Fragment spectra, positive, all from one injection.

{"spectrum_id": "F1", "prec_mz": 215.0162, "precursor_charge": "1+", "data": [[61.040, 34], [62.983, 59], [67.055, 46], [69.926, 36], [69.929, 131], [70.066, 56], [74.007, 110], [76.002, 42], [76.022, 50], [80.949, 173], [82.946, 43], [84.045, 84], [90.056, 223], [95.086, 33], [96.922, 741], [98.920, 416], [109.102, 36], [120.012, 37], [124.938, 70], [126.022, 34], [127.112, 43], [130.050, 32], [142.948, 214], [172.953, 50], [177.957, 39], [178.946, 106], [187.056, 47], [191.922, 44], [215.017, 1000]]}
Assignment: Ion formula probably C6H8NaO7+. A better scan would help confirm this. Much of the strong signal is not assigned to this ion. Observed at 19 s.

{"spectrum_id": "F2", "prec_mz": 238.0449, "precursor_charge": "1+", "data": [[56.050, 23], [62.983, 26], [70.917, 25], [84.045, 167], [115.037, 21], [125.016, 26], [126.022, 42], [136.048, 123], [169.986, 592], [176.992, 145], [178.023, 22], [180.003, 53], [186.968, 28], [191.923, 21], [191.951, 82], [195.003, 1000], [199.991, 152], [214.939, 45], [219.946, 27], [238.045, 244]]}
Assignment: [M+Na]+ of C5H14NO6P; best candidate, uncertain: glycerol-3-phosphoethanolamine, NCCOP(=O)(O)OCC(O)CO. Estimated probability 0.56. Observed at 19 s.
Peak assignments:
- 84.045 C4H6NO+
- 176.992 C3H7NaO5P+ loss of C2H7NO
- 180.003 C2H8NNaO5P+ loss of C3H6O
- 195.003 C3H9NaO6P+ loss of C2H5N
- 238.045 C5H14NNaO6P+ precursor
Chance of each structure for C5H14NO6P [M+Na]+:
- glycerol-3-phosphoethanolamine, NCCOP(=O)(O)OCC(O)CO (56%)
- none of these (44%)

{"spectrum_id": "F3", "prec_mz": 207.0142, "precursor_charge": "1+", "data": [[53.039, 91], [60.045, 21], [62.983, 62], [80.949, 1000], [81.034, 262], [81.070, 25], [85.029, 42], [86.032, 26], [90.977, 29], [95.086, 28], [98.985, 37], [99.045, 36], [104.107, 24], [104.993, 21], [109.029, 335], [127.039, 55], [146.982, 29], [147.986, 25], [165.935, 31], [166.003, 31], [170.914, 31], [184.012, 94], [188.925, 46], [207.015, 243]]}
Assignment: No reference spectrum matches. No formula scored well. Observed at 19 s.

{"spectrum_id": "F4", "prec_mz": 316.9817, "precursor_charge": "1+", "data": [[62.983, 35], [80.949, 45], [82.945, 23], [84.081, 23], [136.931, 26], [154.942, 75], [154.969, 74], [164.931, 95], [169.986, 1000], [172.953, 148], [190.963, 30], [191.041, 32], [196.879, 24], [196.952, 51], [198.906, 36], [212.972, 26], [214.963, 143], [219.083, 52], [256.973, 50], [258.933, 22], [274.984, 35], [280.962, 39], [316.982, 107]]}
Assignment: Reads as inorganic or metal-containing ion. Estimated probability 0.80. Observed at 19 s.

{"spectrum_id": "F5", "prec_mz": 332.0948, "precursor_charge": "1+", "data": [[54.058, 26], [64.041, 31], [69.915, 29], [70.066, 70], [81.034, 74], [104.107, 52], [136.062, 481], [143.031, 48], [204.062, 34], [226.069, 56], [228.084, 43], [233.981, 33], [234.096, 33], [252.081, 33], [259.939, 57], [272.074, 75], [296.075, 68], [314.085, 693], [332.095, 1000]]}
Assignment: Likely N-acetylneuraminate, CC(=O)NC1C(O)CC(O)(C(=O)O)OC1C(O)C(O)CO or a close isomer (C11H19NO9, [M+Na]+). Estimated probability 0.78. Observed at 20 s.
Peak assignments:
- 70.066 C4H8N+
- 81.034 C5H5O+
- 104.107 C5H14NO+
- 143.031 C4H8NaO4+
- 226.069 C8H13NNaO5+
- 234.096 C7H17NNaO6+ loss of C4H2O3
- 272.074 C9H15NNaO7+ loss of C2H4O2
- 314.085 C11H17NNaO8+ loss of H2O
- 332.095 C11H19NNaO9+ precursor
Chance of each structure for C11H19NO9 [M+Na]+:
- N-acetylneuraminate, CC(=O)NC1C(O)CC(O)(C(=O)O)OC1C(O)C(O)CO (34%)
- CC(=O)N(O)C1C(O)CC(O)(C(=O)O)OC1CC(O)CO (9%)
- Aceneuramic acid, CC(=O)NC(C(O)CC(=O)C(=O)O)C(O)C(O)C(O)CO (7%)
- CC(=O)NC1CC(O)(C(=O)O)OC(C(O)C(O)CO)C1O (5%)
- CC(=O)NC1C(O)CC(O)(C(=O)O)OC(CO)C(O)C1O (5%)
- none of these (40%)

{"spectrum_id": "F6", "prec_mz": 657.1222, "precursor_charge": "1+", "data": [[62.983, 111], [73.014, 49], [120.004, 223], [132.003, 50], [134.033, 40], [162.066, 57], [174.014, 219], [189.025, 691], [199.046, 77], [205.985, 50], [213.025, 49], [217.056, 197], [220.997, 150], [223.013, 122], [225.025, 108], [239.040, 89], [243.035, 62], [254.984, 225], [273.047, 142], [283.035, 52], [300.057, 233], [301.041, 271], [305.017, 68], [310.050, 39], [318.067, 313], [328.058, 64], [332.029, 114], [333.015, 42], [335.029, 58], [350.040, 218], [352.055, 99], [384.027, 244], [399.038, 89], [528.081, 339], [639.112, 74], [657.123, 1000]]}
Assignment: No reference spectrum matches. Ranked ion formulas (unconfirmed): C26H29N2O16S+ (score 0.21, explains 96%). Precursor loses C5H7NO3 to 528.081. Observed at 21 s.

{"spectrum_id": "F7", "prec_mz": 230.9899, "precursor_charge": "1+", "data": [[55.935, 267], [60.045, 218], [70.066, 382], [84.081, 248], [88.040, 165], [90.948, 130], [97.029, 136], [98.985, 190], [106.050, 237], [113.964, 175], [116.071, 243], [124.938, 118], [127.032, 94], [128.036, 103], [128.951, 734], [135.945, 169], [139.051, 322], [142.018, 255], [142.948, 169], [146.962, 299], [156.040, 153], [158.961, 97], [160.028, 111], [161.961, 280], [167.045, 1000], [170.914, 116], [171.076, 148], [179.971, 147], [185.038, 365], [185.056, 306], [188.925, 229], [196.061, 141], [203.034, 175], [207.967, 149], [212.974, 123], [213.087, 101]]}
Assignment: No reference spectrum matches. No formula scored well. Observed at 21 s.

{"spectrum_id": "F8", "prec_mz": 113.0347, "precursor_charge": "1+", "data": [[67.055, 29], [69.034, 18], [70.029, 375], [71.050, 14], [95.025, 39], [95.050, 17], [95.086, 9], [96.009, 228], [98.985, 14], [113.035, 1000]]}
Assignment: [M+H]+ of C4H4N2O2, probably Uracil, O=c1cc[nH]c(=O)[nH]1. Class: Diazines. Estimated probability 0.80. Observed at 21 s.
Peak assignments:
- 70.029 C3H4NO+ loss of HNCO
- 95.025 C4H3N2O+ loss of H2O
- 96.009 C4H2NO2+ loss of NH3
- 113.035 C4H5N2O2+ precursor
Chance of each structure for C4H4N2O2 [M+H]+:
- Uracil, O=c1cc[nH]c(=O)[nH]1 (80%)
- none of these (20%)

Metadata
MS platform: Q Exactive Plus
Preparation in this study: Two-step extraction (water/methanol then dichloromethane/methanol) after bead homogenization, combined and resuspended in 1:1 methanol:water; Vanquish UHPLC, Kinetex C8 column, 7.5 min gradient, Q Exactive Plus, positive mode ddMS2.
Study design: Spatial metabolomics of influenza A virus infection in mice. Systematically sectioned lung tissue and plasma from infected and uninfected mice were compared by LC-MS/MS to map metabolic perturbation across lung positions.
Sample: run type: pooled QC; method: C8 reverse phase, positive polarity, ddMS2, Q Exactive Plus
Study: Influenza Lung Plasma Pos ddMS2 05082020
